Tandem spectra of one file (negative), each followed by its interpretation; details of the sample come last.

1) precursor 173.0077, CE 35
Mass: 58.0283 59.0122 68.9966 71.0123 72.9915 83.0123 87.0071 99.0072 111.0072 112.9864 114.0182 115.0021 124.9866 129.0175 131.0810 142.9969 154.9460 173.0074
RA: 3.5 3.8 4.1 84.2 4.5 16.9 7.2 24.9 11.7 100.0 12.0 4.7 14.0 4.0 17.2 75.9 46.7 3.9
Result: Ion formula C6H5O6-; adduct and structure open. A better scan would help confirm this. Some main peaks are unassigned, so the spectrum may be mixed. Retention time: 403 s.

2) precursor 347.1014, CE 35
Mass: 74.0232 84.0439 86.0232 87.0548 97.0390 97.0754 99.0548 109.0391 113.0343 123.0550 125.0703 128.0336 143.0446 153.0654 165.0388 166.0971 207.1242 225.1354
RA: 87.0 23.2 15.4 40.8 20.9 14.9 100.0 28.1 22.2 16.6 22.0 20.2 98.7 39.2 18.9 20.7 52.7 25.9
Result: Best ion formula, uncertain: C12H19N4O6S-. Retention time: 400 s.

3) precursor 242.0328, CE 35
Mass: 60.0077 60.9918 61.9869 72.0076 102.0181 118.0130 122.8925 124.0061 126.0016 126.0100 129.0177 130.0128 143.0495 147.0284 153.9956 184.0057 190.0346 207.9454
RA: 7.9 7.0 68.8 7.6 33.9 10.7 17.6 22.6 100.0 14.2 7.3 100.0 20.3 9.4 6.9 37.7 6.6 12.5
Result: Best ion formula, uncertain: C6H12NO7S-. A better scan would help confirm this. Retention time: 406 s.

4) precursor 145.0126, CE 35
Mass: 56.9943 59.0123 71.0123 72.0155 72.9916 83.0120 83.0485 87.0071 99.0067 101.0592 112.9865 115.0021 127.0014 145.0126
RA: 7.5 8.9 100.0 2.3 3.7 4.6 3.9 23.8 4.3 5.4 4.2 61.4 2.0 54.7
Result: Mass differences fit CH2O to 115.0021, C2H2O3 to 71.0123. Retention time: 396 s.

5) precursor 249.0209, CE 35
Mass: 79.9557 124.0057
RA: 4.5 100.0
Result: Best ion formula, uncertain: C4H13N2O6S2-. Some main peaks are unassigned, so the spectrum may be mixed. Retention time: 421 s.

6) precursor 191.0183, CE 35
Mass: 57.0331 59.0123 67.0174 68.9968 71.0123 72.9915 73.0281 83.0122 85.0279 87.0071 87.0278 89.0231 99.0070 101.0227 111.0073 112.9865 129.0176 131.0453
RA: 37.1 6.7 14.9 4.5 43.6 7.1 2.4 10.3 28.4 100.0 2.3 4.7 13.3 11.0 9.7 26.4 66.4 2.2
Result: Ion formula C6H7O7-; adduct and structure open. Some main peaks are unassigned, so the spectrum may be mixed. Retention time: 393 s.

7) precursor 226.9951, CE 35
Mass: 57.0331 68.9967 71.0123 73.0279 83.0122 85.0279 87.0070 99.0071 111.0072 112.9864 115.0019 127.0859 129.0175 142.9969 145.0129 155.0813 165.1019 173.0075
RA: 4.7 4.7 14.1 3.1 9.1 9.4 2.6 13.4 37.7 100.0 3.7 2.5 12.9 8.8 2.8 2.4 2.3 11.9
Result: Best ion formula, uncertain: C6H8ClO7-. This ion alone may not settle the call. Some main peaks are unassigned, so the spectrum may be mixed. Retention time: 384 s.

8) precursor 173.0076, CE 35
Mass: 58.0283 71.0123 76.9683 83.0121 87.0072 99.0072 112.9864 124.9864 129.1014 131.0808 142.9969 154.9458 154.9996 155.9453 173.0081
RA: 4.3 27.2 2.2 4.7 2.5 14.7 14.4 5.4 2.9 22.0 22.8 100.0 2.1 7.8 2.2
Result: Ion formula C6H5O6-; adduct and structure open. A better scan would help confirm this. Some main peaks are unassigned, so the spectrum may be mixed. Retention time: 362 s.

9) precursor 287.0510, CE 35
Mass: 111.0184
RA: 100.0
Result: Best ion formula, uncertain: C10H11N2O8-. Retention time: 380 s.

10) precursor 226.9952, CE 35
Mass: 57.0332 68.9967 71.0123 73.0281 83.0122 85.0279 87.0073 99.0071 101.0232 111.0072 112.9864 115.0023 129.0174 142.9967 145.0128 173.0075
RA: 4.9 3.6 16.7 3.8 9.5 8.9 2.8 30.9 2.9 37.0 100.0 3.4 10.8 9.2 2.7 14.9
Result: Best ion formula, uncertain: C6H8ClO7-. This ion alone may not settle the call. Some main peaks are unassigned, so the spectrum may be mixed. Retention time: 415 s.

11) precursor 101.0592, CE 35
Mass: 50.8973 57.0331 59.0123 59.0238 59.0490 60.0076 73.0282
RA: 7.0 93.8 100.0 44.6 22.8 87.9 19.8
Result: Mass differences fit C3H6 to 59.0123. The spectrum may be mixed. Retention time: 365 s.

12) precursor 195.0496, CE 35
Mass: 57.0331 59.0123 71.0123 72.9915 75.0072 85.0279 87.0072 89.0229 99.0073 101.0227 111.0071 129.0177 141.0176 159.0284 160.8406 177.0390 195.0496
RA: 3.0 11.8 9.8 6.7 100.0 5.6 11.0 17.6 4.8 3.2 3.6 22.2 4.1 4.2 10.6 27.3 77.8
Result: Ion formula C6H11O7-; adduct and structure open. A better scan would help confirm this. Some main peaks are unassigned, so the spectrum may be mixed. Retention time: 403 s.

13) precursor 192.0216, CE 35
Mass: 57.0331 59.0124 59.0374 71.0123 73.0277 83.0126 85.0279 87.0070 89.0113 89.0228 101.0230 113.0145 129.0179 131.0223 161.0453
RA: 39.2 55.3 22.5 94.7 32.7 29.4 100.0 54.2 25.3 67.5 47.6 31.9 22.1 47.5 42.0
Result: Best ion formula, uncertain: C6H7O7-. What was isolated is the M+1 isotope of that ion. Retention time: 368 s.

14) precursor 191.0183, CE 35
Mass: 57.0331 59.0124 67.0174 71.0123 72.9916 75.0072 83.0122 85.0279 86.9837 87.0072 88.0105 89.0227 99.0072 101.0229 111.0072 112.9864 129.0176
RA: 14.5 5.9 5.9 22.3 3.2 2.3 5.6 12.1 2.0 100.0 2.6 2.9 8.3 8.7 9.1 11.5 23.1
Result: Ion formula C6H7O7-; adduct and structure open. Some main peaks are unassigned, so the spectrum may be mixed. Retention time: 418 s.

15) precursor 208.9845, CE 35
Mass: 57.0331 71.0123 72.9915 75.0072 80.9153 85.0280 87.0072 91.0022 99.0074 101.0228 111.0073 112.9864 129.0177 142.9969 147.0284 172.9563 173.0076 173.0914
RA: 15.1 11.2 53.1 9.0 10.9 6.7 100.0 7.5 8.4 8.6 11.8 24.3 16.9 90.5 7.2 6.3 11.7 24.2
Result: Best ion formula, uncertain: C6H6ClO6-. Some main peaks are unassigned, so the spectrum may be mixed. Retention time: 390 s.

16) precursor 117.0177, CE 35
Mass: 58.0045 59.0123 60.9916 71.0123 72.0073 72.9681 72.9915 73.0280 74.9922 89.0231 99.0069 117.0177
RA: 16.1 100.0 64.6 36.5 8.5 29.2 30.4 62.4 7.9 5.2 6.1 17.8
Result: Mass differences fit CO2 to 73.0280, CH2O2 to 71.0123. Retention time: 377 s.

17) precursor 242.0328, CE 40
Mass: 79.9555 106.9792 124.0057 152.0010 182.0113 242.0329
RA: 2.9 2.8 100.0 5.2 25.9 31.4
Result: Best ion formula, uncertain: C6H12NO7S-. Some main peaks are unassigned, so the spectrum may be mixed. Retention time: 400 s.

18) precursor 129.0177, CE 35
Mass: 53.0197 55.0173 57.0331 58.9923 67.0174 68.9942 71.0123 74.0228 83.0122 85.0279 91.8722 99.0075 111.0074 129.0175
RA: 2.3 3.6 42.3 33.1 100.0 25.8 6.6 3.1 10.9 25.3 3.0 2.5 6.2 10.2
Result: Mass differences fit CO2 to 85.0279, CH2O2 to 83.0122. Retention time: 412 s.

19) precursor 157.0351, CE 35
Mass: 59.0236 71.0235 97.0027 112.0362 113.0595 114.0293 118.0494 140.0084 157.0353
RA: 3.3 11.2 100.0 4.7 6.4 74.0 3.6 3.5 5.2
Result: Best ion formula, uncertain: C4H5N4O3-. The call may need more than this one scan. Some main peaks are unassigned, so the spectrum may be mixed. Retention time: 403 s.

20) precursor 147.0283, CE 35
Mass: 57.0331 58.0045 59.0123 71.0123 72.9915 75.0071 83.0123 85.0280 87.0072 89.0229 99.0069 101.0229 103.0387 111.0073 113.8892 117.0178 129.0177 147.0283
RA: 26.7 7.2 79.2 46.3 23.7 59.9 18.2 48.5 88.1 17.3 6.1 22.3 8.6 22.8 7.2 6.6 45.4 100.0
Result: Ion formula C5H7O5-; adduct and structure open. Some main peaks are unassigned, so the spectrum may be mixed. Retention time: 380 s.

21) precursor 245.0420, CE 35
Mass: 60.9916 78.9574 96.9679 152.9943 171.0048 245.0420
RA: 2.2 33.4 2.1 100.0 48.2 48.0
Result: Best ion formula, uncertain: C6H14O8P-. The call may need more than this one scan. Some main peaks are unassigned, so the spectrum may be mixed. Retention time: 377 s.

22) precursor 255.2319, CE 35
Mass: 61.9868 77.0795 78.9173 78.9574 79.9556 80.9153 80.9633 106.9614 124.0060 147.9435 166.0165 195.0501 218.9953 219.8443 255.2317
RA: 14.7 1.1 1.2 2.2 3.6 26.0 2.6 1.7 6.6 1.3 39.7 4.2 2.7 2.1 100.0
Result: Best ion formula, uncertain: C16H31O2-. Retention time: 412 s.

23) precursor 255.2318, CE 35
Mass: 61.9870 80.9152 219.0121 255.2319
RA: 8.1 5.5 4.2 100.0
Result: Ion formula C16H31O2-; adduct and structure open. Retention time: 374 s.

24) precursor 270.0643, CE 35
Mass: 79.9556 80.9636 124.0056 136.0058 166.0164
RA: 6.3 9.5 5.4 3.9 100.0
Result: Ion C8H16NO7S-, likely [M-H]- of C8H17NO7S; structure open. Retention time: 359 s.

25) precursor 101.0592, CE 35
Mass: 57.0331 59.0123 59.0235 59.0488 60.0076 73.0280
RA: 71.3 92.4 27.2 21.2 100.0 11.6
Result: Mass differences fit C3H6 to 59.0123. The spectrum may be mixed. Retention time: 409 s.

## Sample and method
Organism or sample type: Mus musculus
Instrument: Thermo Q Exactive Orbitrap
Sample metadata: health: normal pregnancy (euglycemic); time: embryonic day 15; genotype: wild type dam; material: fetal brain; treatment: 13C-glucose infusion of dam for 3 hours
Title: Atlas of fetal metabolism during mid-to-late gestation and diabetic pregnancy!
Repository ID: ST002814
